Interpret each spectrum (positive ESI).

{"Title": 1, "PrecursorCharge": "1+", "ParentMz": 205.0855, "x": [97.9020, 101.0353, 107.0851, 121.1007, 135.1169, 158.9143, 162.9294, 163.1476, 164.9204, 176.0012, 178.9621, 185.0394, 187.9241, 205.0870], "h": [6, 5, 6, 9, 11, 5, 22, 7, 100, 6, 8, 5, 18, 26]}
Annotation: Reads as inorganic or metal-containing ion. Estimated probability 0.80. Observed at 1.5 min.

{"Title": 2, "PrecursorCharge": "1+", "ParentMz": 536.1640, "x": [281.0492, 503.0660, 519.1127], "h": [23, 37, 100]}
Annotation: Reads as siloxane background ion. A better scan would help confirm this. Estimated probability 0.93. Observed at 1.6 min.

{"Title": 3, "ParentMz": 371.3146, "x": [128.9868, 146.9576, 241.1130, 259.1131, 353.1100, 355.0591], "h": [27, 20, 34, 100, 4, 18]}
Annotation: The ion is C22H43O4+. A better scan would help confirm this. Much of the strong signal is not assigned to this ion. Observed at 1.6 min.

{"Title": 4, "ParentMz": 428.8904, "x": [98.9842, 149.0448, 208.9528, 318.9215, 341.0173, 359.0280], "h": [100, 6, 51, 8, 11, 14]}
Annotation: [M+H]+ of C9H15Cl6O4P; probably Tris(1,3-dichloro-2-propyl) phosphate, O=P(OC(CCl)CCl)(OC(CCl)CCl)OC(CCl)CCl or a near isomer. Estimated probability 0.77. Observed at 1.7 min.
Possible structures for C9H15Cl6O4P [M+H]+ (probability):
Tris(1,3-dichloro-2-propyl) phosphate, O=P(OC(CCl)CCl)(OC(CCl)CCl)OC(CCl)CCl: 40%
none of these: 60%

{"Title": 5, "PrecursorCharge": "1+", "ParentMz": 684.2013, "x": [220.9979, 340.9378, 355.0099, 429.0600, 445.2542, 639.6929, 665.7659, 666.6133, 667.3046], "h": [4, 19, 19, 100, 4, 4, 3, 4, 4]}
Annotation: Reads as siloxane background ion. A better scan would help confirm this. Estimated probability 0.93. Observed at 1.9 min.

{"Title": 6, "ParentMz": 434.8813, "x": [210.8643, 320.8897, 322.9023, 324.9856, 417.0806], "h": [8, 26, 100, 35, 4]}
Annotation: Reads as inorganic or metal-containing ion. Estimated probability 0.80. Observed at 1.9 min.

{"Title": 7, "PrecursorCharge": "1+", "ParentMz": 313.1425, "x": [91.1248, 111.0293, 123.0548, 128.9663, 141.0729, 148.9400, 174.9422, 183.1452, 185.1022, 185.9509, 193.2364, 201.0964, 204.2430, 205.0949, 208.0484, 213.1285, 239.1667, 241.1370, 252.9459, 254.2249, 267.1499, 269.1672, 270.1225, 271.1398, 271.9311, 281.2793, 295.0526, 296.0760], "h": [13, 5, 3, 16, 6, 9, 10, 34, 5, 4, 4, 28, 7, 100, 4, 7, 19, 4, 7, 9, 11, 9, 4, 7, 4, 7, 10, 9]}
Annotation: Best ion formula, uncertain: C19H21O4+. A better scan would help confirm this. Much of the strong signal is not assigned to this ion. Observed at 1.9 min.

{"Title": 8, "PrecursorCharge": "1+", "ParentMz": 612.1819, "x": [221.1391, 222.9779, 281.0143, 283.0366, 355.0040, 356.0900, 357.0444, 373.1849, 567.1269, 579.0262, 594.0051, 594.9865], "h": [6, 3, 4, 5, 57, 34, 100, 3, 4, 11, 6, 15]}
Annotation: Reads as siloxane background ion. A better scan would help confirm this. Estimated probability 0.91. Observed at 2.0 min.

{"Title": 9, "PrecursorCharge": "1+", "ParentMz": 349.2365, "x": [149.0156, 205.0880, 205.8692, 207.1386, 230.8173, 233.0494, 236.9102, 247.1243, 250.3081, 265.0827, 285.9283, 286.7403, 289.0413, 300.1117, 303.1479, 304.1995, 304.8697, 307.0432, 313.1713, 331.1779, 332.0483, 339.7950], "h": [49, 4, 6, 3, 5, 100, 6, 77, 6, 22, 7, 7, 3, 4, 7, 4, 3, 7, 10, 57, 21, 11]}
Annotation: Best ion formula, uncertain: C21H33O4+. A better scan would help confirm this. Much of the strong signal is not assigned to this ion. Observed at 2.1 min.

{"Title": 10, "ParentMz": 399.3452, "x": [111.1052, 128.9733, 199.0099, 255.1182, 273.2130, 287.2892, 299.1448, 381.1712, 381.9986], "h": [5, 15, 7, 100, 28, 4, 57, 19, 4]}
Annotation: The ion is C24H47O4+. A better scan would help confirm this. Much of the strong signal is not assigned to this ion. Observed at 2.2 min.

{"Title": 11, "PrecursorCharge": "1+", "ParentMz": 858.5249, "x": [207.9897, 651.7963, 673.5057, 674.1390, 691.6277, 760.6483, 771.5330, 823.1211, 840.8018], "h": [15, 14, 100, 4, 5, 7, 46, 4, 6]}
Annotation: C46H78NNaO10P+; most likely C46H78NO10P as [M+Na]+. No structure assigned. A better scan would help confirm this. Estimated probability 0.91. Observed at 2.2 min.

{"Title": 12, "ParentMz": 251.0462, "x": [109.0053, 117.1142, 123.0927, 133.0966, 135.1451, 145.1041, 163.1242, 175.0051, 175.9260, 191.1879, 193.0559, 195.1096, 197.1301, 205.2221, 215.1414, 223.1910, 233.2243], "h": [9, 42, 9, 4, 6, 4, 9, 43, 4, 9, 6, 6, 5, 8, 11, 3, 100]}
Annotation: Reads as inorganic or metal-containing ion. A better scan would help confirm this. Estimated probability 0.78. Observed at 2.2 min.

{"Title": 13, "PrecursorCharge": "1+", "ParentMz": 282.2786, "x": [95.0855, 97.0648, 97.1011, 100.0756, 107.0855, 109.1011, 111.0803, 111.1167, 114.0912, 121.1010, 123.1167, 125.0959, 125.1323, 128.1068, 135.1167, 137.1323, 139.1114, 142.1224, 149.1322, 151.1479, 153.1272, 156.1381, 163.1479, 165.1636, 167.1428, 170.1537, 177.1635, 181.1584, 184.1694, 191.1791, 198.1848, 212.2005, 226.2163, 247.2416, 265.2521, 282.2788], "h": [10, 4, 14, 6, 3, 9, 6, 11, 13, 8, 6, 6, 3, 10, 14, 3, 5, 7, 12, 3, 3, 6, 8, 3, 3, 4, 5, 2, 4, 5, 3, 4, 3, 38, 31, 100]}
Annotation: Fragment formulas: 265.2521 C18H33O+, 247.2416 C18H31+, 135.1167 C10H15+. A weak lead: FA 18:1 amide, C18H35NO, [M+H]+. Estimated probability 0.50. Observed at 2.3 min.

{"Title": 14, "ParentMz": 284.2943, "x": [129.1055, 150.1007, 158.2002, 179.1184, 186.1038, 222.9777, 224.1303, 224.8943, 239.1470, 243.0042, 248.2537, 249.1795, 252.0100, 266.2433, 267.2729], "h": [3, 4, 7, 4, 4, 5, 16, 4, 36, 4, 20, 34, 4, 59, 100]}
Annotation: Best ion formula, uncertain: C18H38NO+. Much of the strong signal is not assigned to this ion. Observed at 2.4 min.

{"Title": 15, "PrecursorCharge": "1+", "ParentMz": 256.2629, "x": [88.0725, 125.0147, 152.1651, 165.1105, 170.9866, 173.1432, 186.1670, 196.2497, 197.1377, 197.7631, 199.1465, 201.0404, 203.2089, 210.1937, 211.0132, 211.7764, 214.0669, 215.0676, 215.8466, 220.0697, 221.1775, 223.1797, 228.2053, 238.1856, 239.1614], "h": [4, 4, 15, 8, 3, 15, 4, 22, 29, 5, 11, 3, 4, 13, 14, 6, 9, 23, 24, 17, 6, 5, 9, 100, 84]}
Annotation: Best ion formula, uncertain: C16H34NO+. Much of the strong signal is not assigned to this ion. Observed at 2.4 min.

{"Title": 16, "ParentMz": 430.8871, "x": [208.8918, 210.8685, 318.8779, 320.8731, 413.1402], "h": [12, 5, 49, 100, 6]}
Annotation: Reads as inorganic or metal-containing ion. A better scan would help confirm this. Estimated probability 0.78. Observed at 2.4 min.

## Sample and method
Organism or sample type: Mus musculus
MS platform: LTQ Orbitrap Velos
Run details: strain: C57BL/6J; time: 6 days; treatment: West Nile virus E218A mutant; extract: MPLEx chloroform/methanol, lipid phase; method: LC-MS/MS lipidomics, positive mode, C18 150 mm; material: brain cortex
Dataset: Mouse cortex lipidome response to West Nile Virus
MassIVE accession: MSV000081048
